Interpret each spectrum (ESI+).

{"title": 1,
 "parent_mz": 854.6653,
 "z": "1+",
 "peaks": [[713.648, 100, "C47H85O4+"], [425.400, 51, "C27H53O3+"], [184.073, 12, "C5H15NO4P+"], [420.204, 11], [691.912, 9], [87.909, 9], [133.068, 9], [153.044, 8], [712.503, 8], [208.913, 8], [125.005, 7], [119.094, 7], [123.117, 7, "C9H15+"], [181.193, 7], [70.068, 6]]}
Assignment: Best ion formula, uncertain: C49H93NO8P+. Confidence 0.77.

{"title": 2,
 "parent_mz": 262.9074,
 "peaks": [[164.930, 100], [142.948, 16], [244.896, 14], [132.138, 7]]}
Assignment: Likely inorganic or metal-containing ion. Confidence 0.80.

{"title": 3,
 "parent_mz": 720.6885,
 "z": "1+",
 "peaks": [[60.045, 100, "C2H6NO+"], [308.295, 83, "C20H38NO+"], [59.061, 21], [524.806, 19], [291.270, 16, "C20H35O+"], [199.217, 13], [229.910, 11], [142.047, 10], [51.904, 8], [54.012, 8]]}
Assignment: Best ion formula, uncertain: C46H90NO4+. Confidence 0.66.

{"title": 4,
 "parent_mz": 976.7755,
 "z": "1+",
 "peaks": [[184.074, 100, "C5H15NO4P+"], [665.752, 3]]}
Assignment: Probably PC 50:5, C58H106NO8P, as [M+H]+. Confidence 0.81.

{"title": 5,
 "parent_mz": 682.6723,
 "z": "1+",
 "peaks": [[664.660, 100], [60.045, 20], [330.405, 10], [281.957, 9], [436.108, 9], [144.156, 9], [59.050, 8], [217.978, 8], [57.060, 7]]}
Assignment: Precursor loses H2O to 664.660. Formula candidates: C43H88NO4+, score 0.96. The first would be C43H87NO4 as [M+H]+. Under C43H88NO4+: main product ions: 664.660 C43H86NO3+, 60.045 C2H6NO+, 59.050 C3H7O+.

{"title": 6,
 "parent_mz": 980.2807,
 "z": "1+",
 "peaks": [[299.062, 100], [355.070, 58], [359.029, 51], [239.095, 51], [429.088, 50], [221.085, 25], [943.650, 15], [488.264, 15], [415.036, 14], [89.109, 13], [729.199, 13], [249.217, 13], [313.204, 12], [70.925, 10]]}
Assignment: Likely siloxane background ion. Confidence 0.95.

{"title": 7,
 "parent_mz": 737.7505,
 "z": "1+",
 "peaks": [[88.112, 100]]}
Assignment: Low-mass fragments fit 88.112 C5H14N+. Formula candidates: C47H97N2O3+, score 0.39.

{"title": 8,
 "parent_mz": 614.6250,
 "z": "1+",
 "peaks": [[264.269, 100, "C18H34N+"], [172.449, 4], [89.060, 3], [85.616, 3], [330.899, 3], [327.473, 3]]}
Assignment: Best ion formula, uncertain: C42H80NO+. This ion alone may not settle the call. Confidence 0.82.

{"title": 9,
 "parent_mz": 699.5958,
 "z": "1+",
 "peaks": [[105.001, 100, "C3H5O2S+"], [71.086, 34, "C5H11+"], [57.070, 22, "C4H9+"], [85.101, 21, "C6H13+"], [73.029, 21, "C3H5O2+"], [97.101, 11, "C7H13+"], [111.117, 9, "C8H15+"], [107.016, 7, "C3H7O2S+"], [404.854, 6], [428.092, 6], [83.086, 6, "C6H11+"]]}
Assignment: C42H83O5S+; most likely C42H82O5S as [M+H]+. No structure assigned. Confidence 0.88.
Candidates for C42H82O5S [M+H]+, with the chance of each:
  octadecyl 3-(3-octadecoxy-3-oxopropyl)sulfinylpropanoate, CCCCCCCCCCCCCCCCCCOC(=O)CCS(=O)CCC(=O)OCCCCCCCCCCCCCCCCCC: 0.30
  CC(C)CCCCCCCCCCCCCCCOC(=O)CC[S+]([O-])CCC(=O)OCCCCCCCCCCCCCCCC(C)C (in silico): 0.03
  none of these: 0.67

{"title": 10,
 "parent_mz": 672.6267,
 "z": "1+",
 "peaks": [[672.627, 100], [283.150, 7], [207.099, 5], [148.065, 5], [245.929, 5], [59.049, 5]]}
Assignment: The ion is C42H83NNaO3+. This ion alone may not settle the call.

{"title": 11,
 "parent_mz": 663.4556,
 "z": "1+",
 "peaks": [[495.266, 100, "C30H40O4P+"], [551.330, 94, "C34H48O4P+"], [607.390, 54, "C38H56O4P+ loss of C4H8"], [663.450, 18, "precursor"], [439.202, 17, "C26H32O4P+"], [103.955, 4], [87.904, 3], [72.919, 3], [110.907, 3], [68.946, 3]]}
Assignment: Likely Tris(2,4-di-tert-butylphenyl)phosphate, CC(C)(C)c1ccc(OP(=O)(Oc2ccc(C(C)(C)C)cc2C(C)(C)C)Oc2ccc(C(C)(C)C)cc2C(C)(C)C)c(C(C)(C)C)c1 (C42H63O4P, [M+H]+). Likely class: Organic phosphoric acids and derivatives. Confidence 0.80.
Candidates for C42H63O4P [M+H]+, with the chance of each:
  Tris(2,4-di-tert-butylphenyl)phosphate, CC(C)(C)c1ccc(OP(=O)(Oc2ccc(C(C)(C)C)cc2C(C)(C)C)Oc2ccc(C(C)(C)C)cc2C(C)(C)C)c(C(C)(C)C)c1: 0.80
  tris(3,5-ditert-butylphenyl) phosphate, CC(C)(C)c1cc(OP(=O)(Oc2cc(C(C)(C)C)cc(C(C)(C)C)c2)Oc2cc(C(C)(C)C)cc(C(C)(C)C)c2)cc(C(C)(C)C)c1: 0.04
  none of these: 0.16

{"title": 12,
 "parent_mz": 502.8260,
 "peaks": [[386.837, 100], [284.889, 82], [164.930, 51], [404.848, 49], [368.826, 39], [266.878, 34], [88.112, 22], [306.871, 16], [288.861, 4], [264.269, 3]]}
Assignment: Likely inorganic or metal-containing ion. Confidence 0.80.

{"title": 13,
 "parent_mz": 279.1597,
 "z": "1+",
 "peaks": [[149.023, 100, "C8H5O3+"], [57.070, 5, "C4H9+"], [180.904, 4]]}
Assignment: [M+H]+ of C16H22O4; a weak lead is Dibutyl phthalate, CCCCOC(=O)c1ccccc1C(=O)OCCCC or something close to it. Confidence 0.67.
Candidates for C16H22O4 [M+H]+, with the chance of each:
  Dibutyl phthalate, CCCCOC(=O)c1ccccc1C(=O)OCCCC: 0.67
  Diisobutyl phthalate, CC(C)COC(=O)c1ccccc1C(=O)OCC(C)C: 0.09
  none of these: 0.24

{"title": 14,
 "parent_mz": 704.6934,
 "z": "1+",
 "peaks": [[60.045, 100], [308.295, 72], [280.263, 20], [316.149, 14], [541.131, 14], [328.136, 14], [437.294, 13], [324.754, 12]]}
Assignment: Formula candidates: C46H90NO3+, score 0.73. Under C46H90NO3+: main product ions: 308.295 C20H38NO+, 280.263 C18H34NO+.

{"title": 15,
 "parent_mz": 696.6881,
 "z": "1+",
 "peaks": [[678.676, 100, "C44H88NO3+ loss of H2O"], [328.321, 27, "C20H42NO2+"], [60.045, 25, "C2H6NO+"], [310.310, 16, "C20H40NO+"], [660.662, 12], [211.203, 8], [149.026, 7], [51.009, 6], [61.075, 6]]}
Assignment: Tentatively the lipid Cer 44:0;O3 (C44H89NO4, [M+H]+). Confidence 0.51.

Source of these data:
Species: Homo sapiens
Mass spectrometer: Thermo Q Exactive Orbitrap
Sample metadata: extract: butanol-methanol (1:1); method: positive polarity, reversed-phase C18; material: LNCaP AI cells; strain: LNCaP AI; chromatography: Reversed phase; Acquity CSH C18 (100 x 2.1mm, 1.7um)
Dataset: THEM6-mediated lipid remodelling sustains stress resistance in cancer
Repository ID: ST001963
